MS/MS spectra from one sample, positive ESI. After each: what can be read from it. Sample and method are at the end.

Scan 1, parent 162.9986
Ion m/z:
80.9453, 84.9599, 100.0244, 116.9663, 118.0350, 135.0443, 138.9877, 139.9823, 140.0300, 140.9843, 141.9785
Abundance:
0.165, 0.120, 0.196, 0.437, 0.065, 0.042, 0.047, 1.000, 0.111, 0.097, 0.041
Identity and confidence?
Reads as inorganic or metal-containing ion. tR 3.0 min.

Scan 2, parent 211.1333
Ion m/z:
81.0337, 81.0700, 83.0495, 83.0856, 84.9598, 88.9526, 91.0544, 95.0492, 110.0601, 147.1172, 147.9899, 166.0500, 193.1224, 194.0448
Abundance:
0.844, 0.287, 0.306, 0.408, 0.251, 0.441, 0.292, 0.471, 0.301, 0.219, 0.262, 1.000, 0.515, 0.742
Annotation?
Ion formula C12H19O3+; adduct and structure open. tR 3.0 min.

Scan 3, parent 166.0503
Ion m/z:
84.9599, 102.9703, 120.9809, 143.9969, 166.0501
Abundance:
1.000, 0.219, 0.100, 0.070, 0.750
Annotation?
Reads as calcium adduct ion (CaC2H12N3O3+). tR 3.0 min.

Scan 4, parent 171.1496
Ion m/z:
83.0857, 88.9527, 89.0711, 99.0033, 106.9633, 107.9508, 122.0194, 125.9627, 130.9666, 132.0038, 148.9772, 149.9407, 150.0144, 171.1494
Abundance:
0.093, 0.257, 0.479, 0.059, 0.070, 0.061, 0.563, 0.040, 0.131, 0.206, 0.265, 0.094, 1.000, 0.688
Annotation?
Ion formula probably C9H19N2O+. This spectrum alone may not be enough to confirm it. Some main peaks are unassigned, so the spectrum may be mixed. tR 3.0 min.

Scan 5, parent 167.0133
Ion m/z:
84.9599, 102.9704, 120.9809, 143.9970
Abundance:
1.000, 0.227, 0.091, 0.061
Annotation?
Reads as inorganic or metal-containing ion. tR 3.0 min.

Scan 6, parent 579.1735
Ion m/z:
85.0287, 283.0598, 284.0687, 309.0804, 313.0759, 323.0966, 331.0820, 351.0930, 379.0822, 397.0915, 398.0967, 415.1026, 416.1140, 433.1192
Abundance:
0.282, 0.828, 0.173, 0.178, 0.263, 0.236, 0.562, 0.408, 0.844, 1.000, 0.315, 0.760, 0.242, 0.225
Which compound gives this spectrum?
Tentatively isovitexin 2''-O-rhamnoside, CC1OC(OC2C(c3c(O)cc4oc(-c5ccc(O)cc5)cc(=O)c4c3O)OC(CO)C(O)C2O)C(O)C(O)C1O or a related isomer (C27H30O14, [M+H]+). tR 3.1 min.
Peak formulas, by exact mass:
415.1026 C21H19O9+
397.0915 C21H17O8+
351.0930 C13H19O11+
331.0820 C17H15O7+
323.0966 C12H19O10+
313.0759 C10H17O11+
309.0804 C11H17O10+
284.0687 C16H12O5+•
283.0598 C16H11O5+
85.0287 C4H5O2+

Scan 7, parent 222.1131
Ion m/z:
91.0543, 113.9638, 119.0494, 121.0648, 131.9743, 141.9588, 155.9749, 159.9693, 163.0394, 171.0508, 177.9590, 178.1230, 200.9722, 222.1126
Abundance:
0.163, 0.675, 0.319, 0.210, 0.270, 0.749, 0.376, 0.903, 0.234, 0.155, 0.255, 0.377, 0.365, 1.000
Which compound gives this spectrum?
Ion formula C12H16NO3+; adduct and structure open. A better scan would help confirm this. Some main peaks are unassigned, so the spectrum may be mixed. tR 3.1 min.

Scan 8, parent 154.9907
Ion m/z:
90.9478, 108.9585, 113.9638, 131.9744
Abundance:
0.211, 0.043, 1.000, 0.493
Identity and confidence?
Reads as inorganic or metal-containing ion. tR 3.1 min.

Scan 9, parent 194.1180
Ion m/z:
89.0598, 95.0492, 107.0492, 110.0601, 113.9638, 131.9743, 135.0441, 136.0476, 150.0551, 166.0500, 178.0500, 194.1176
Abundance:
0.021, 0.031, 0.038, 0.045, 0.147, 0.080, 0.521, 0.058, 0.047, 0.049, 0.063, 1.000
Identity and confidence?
Ion formula probably C11H16NO2+. tR 3.1 min.
Peak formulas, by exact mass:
194.1176 precursor
150.0551 C8H8NO2+ (C3H8 lost)
135.0441 C8H7O2+ (C3H9N lost)
110.0601 C6H8NO+ (C5H8O lost)
107.0492 C7H7O+ (C4H9NO lost)
95.0492 C6H7O+ (C5H9NO lost)

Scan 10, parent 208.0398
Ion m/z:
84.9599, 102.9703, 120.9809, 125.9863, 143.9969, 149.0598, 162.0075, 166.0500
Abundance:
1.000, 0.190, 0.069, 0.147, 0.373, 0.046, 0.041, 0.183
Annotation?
Reads as calcium adduct ion (CaC7H10N3O2+). A better scan would help confirm this. tR 3.1 min.

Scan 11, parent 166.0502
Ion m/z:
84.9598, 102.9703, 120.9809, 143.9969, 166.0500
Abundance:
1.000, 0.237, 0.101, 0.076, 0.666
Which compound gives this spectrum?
Reads as calcium adduct ion (CaC2H12N3O3+). tR 3.1 min.

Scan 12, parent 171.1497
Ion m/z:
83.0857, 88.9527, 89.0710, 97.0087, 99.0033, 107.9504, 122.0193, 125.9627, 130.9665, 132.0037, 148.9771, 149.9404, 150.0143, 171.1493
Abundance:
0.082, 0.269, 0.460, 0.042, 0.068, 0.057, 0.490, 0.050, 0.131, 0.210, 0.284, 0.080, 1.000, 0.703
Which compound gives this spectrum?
Ion formula probably C9H19N2O+. This spectrum alone may not be enough to confirm it. Some main peaks are unassigned, so the spectrum may be mixed. tR 3.1 min.

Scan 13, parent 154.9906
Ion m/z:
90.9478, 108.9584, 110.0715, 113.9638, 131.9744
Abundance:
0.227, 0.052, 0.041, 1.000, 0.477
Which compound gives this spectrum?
Reads as inorganic or metal-containing ion. tR 3.2 min.

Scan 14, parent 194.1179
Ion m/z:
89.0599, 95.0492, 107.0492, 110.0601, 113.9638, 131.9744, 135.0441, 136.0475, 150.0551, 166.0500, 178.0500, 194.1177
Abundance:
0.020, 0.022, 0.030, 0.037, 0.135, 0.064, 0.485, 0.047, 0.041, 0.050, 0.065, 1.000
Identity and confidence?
Ion formula probably C11H16NO2+. tR 3.2 min.
Peak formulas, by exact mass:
194.1177 precursor
150.0551 C8H8NO2+ (C3H8 lost)
135.0441 C8H7O2+ (C3H9N lost)
110.0601 C6H8NO+ (C5H8O lost)
107.0492 C7H7O+ (C4H9NO lost)
95.0492 C6H7O+ (C5H9NO lost)

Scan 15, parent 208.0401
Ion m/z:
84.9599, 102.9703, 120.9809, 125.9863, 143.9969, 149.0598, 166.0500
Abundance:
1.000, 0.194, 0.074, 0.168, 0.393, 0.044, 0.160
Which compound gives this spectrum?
Reads as calcium adduct ion (CaC7H10N3O2+). tR 3.2 min.

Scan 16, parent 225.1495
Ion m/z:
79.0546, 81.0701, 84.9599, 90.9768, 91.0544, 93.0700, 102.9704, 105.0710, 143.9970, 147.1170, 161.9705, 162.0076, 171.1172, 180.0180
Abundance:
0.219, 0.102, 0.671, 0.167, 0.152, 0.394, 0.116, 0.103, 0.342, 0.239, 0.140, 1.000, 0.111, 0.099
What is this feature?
Ion formula probably C13H21O3+. Some main peaks are unassigned, so the spectrum may be mixed. tR 3.2 min.

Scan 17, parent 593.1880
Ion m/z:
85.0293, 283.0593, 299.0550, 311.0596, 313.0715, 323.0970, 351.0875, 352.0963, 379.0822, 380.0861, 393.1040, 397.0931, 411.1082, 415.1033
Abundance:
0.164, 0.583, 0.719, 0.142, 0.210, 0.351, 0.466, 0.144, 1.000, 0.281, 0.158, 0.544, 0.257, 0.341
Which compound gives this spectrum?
C28H33O14+; most likely C28H32O14 as [M+H]+. No structure assigned. tR 3.2 min.
Peak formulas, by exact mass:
415.1033 C21H19O9+
411.1082 C22H19O8+
397.0931 C21H17O8+
393.1040 C15H21O12+
352.0963 C20H16O6+•
351.0875 C20H15O6+
323.0970 C12H19O10+
313.0715 C17H13O6+
311.0596 C10H15O11+
299.0550 C16H11O6+
283.0593 C16H11O5+
85.0293 C4H5O2+

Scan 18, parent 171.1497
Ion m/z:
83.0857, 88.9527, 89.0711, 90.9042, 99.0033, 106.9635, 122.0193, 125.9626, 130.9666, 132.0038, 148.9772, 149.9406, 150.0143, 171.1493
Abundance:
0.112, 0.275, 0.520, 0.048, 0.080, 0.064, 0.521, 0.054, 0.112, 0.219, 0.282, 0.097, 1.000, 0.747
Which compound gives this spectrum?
Ion formula probably C9H19N2O+. This spectrum alone may not be enough to confirm it. Some main peaks are unassigned, so the spectrum may be mixed. tR 3.2 min.

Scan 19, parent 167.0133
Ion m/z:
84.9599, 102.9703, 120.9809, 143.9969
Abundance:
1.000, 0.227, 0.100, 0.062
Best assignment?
Reads as inorganic or metal-containing ion. tR 3.2 min.

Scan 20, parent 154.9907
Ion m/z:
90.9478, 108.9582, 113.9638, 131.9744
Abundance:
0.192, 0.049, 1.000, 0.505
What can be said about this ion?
Reads as inorganic or metal-containing ion. tR 3.3 min.

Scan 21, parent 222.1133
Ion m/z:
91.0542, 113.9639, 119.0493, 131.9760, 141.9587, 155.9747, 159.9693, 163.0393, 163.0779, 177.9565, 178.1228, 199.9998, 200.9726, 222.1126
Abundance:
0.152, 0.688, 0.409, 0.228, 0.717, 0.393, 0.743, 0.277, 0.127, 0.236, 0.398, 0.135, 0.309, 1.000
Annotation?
Ion formula C12H16NO3+; adduct and structure open. A better scan would help confirm this. Some main peaks are unassigned, so the spectrum may be mixed. tR 3.3 min.

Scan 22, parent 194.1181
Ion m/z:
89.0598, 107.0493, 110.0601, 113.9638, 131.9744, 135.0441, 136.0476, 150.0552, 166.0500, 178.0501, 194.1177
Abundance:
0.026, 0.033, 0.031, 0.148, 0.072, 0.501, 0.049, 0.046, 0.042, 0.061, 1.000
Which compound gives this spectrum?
Ion formula probably C11H16NO2+. tR 3.3 min.
Peak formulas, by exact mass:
194.1177 precursor
150.0552 C8H8NO2+ (C3H8 lost)
135.0441 C8H7O2+ (C3H9N lost)
110.0601 C6H8NO+ (C5H8O lost)
107.0493 C7H7O+ (C4H9NO lost)

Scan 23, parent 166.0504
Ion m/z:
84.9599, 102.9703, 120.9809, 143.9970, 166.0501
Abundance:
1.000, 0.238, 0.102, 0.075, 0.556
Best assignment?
Reads as calcium adduct ion (CaC2H12N3O3+). tR 3.3 min.

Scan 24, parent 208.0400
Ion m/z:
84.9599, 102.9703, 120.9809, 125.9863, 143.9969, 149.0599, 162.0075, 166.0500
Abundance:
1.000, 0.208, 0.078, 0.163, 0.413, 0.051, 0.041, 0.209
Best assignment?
Reads as calcium adduct ion (CaC7H10N3O2+). A better scan would help confirm this. tR 3.3 min.

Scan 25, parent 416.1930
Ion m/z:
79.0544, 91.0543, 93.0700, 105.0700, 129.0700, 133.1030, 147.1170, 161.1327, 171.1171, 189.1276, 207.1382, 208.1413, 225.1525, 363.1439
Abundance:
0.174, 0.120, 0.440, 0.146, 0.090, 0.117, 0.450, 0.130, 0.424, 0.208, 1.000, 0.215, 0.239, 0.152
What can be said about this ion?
Ion formula C19H30NO9+; adduct and structure open. A better scan would help confirm this. tR 3.3 min.
Peak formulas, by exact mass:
363.1439 C19H23O7+ (2 H2O + NH3 lost)
225.1525 C16H19N+•
207.1382 C13H19O2+
189.1276 C13H17O+
171.1171 C13H15+
161.1327 C12H17+
147.1170 C11H15+
129.0700 C10H9+
105.0700 C8H9+
93.0700 C7H9+
91.0543 C7H7+
79.0544 C6H7+

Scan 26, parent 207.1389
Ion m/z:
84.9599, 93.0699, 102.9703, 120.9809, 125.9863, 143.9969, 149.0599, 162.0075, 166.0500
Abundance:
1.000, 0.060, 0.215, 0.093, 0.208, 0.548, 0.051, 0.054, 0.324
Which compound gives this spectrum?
Ion formula probably C13H19O2+. This spectrum alone may not be enough to confirm it. Some main peaks are unassigned, so the spectrum may be mixed. tR 3.3 min.

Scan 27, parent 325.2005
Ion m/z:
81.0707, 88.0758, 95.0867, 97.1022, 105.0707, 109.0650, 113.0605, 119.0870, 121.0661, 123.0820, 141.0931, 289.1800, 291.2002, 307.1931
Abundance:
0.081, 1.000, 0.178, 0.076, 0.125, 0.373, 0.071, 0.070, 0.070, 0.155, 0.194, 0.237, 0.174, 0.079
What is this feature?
Ion formula probably C18H29O5+. Another ion of the same compound would help confirm this. Some main peaks are unassigned, so the spectrum may be mixed. tR 3.3 min.

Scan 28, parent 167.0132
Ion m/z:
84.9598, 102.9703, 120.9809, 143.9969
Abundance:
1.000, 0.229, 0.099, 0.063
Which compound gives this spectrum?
Reads as inorganic or metal-containing ion. tR 3.3 min.

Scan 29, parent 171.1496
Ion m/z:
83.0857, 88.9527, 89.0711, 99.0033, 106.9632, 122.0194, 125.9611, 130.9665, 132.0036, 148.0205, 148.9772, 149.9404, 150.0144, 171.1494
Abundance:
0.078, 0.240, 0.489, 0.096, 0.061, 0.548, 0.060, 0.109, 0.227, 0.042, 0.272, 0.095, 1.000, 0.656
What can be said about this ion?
Ion formula probably C9H19N2O+. This spectrum alone may not be enough to confirm it. Some main peaks are unassigned, so the spectrum may be mixed. tR 3.3 min.

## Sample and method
Sample origin: Zea mays
Instrument: Q-Exactive
Preparation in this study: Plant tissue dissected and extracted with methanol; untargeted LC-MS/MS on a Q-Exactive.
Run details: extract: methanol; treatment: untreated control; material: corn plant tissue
Data set: Corn-Bacillus Interaction V
